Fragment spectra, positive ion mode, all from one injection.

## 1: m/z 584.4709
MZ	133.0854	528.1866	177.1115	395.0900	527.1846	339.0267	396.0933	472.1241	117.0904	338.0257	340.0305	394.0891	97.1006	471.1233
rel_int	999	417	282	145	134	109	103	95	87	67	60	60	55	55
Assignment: Likely formula C30H62O9 ([M+NH4]+, ion C30H66NO9+). tR 23.4 min.
Structure candidates for C30H62O9 [M+NH4]+, most likely first: 0.38 CCCCCCCCCCCCCCOCCOCCOCCOCCOCCOCCOCCOCCO; 0.06 CCCCCCCCOCCOCCOCCOCCOCCOCCOCCOCCOCCCCCC; 0.05 CCCCCCCOCCOCCOCCOCCOCCOCCOCCOCCOCCCCCCC; 0.04 CCCCCCCCCCCCOCCOCCOCCOCCOCCOCCOCCOCCOCC; 0.47 none of these
Assigned peaks: 177.1115: C8H17O4+; 133.0854: C6H13O3+; 117.0904: C6H13O2+; 97.1006: C7H13+

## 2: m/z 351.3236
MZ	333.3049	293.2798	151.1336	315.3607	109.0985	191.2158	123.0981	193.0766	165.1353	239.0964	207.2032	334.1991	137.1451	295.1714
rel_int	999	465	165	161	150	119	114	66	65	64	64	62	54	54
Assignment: Composition C23H43O2+; not identified further. A better scan would help confirm this. Much of the strong signal is not assigned to this ion. tR 24.3 min.

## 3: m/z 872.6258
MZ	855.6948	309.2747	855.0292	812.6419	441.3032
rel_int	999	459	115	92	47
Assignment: Ion formula probably C44H90NO15+. A better scan would help confirm this. Much of the strong signal is not assigned to this ion. tR 23.7 min.

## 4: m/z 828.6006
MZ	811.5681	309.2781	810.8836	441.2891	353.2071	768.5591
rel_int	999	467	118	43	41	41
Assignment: Composition C42H86NO14+; not identified further. A better scan would help confirm this. tR 23.4 min.

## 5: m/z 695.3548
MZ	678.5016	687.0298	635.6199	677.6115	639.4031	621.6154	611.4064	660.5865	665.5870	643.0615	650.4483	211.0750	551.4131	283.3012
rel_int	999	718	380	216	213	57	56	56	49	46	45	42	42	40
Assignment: Ion formula probably C35H57N2O8P2+. This ion alone may not settle the call. Much of the strong signal is not assigned to this ion. tR 23.6 min.

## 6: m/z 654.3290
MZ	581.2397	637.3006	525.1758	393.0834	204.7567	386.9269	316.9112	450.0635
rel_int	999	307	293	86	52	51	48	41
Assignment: Ion formula probably C33H54NO8P2+. tR 23.4 min.
Structure candidates for C33H50O8P2 [M+NH4]+, most likely first: 0.33 CC(C)(C)c1ccc(OP2(=O)OCC3(CO2)COP(=O)(Oc2ccc(C(C)(C)C)cc2C(C)(C)C)OC3)c(C(C)(C)C)c1; 0.67 none of these
Assigned peaks: 637.3006: C33H51O8P2+; 581.2397: C29H43O8P2+; 525.1758: C25H35O8P2+; 393.0834: C15H23O8P2+

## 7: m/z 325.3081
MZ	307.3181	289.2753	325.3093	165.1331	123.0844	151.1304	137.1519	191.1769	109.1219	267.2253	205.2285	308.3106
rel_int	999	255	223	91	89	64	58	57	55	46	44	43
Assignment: Composition C21H41O2+; not identified further. A better scan would help confirm this. Much of the strong signal is not assigned to this ion. tR 24.4 min.

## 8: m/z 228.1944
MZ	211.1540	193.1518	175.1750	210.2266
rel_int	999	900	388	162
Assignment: Ion formula probably C13H26NO2+. A better scan would help confirm this. Much of the strong signal is not assigned to this ion. tR 24.3 min.

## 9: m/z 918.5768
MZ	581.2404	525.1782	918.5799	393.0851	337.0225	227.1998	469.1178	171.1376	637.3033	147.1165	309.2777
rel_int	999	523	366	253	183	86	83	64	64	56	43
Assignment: Fragments with one fitting formula: 171.1376 C10H19O2+, 147.1165 C11H15+. tR 24.1 min.

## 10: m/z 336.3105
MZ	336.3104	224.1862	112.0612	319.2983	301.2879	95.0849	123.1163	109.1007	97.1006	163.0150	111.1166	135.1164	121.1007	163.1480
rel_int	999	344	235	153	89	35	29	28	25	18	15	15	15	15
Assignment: Tentatively CC(C)(C)CC(C)(C)Nc1ncnc(NC(C)(C)CC(C)(C)C)n1 (C19H37N5, [M+H]+). tR 24.1 min.
Structure candidates for C19H37N5 [M+H]+, most likely first: 0.51 CC(C)(C)CC(C)(C)Nc1ncnc(NC(C)(C)CC(C)(C)C)n1; 0.06 2-N,4-N-bis(2-ethylhexyl)-1,3,5-triazine-2,4-diamine, CCCCC(CC)CNc1ncnc(NCC(CC)CCCC)n1; 0.04 CCC(C)(C)C(C)(C)Nc1ncnc(NC(C)(C)C(C)(C)CC)n1; 0.39 none of these
Assigned peaks: 336.3104: precursor; 224.1862: C11H22N5+; 163.1480: C12H19+; 135.1164: C10H15+; 123.1163: C9H15+; 121.1007: C9H13+; 111.1166: C8H15+; 109.1007: C8H13+; 97.1006: C7H13+; 95.0849: C7H11+

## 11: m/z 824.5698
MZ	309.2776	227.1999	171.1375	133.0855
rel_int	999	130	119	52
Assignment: Ion formula probably C42H82NO14+. tR 24.1 min.
Structure candidates for C42H78O14 [M+NH4]+, most likely first: 0.16 CCCCCCCCC=CCCCCCCCC(=O)OCCOCCOCCOCCOCCOCCOCCOCCOCCOC(=O)CCCCC(=O)O (in silico); 0.84 none of these
Assigned peaks: 309.2776: C20H37O2+; 227.1999: C14H27O2+; 171.1375: C10H19O2+; 133.0855: C6H13O3+

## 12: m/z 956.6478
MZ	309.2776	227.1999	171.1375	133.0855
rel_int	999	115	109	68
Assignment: Fragments with one fitting formula: 171.1375 C10H19O2+, 133.0855 C6H13O3+. tR 23.3 min.

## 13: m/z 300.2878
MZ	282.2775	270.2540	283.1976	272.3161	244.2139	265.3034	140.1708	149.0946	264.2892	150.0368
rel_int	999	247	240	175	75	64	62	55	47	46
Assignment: Likely formula C18H37NO2 ([M+H]+, ion C18H38NO2+). A better scan would help confirm this. tR 24.3 min.
Assigned peaks: 282.2775: C18H36NO+

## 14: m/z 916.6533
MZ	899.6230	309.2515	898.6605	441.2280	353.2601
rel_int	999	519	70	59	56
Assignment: [M+NH4]+ of C46H90O16; probably CCCCCCCCC=CCCCCCCCC(=O)OCCOCCOCCOCCOCCOCCOCCOCCOCCOCCOCCOCCOCCOCCO or a near isomer. A better scan would help confirm this. tR 23.7 min.
Structure candidates for C46H90O16 [M+NH4]+, most likely first: 0.70 CCCCCCCCC=CCCCCCCCC(=O)OCCOCCOCCOCCOCCOCCOCCOCCOCCOCCOCCOCCOCCOCCO; 0.30 none of these
Assigned peaks: 899.6230: C46H91O16+

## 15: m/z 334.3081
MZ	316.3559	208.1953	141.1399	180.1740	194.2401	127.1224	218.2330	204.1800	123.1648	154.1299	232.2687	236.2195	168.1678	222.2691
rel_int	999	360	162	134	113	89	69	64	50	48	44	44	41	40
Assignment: Composition C22H40NO+; not identified further. A better scan would help confirm this. Much of the strong signal is not assigned to this ion. tR 23.4 min.

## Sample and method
Source: Homo sapiens
Acquired on: LTQ Orbitrap Velos
This injection: method: lipidomics, positive mode, HSS T3 column, LTQ Orbitrap Velos; time: 48 h; extract: MPLEx chloroform phase (lipids); material: primary human microvascular endothelial cells; treatment: mock infection
Project: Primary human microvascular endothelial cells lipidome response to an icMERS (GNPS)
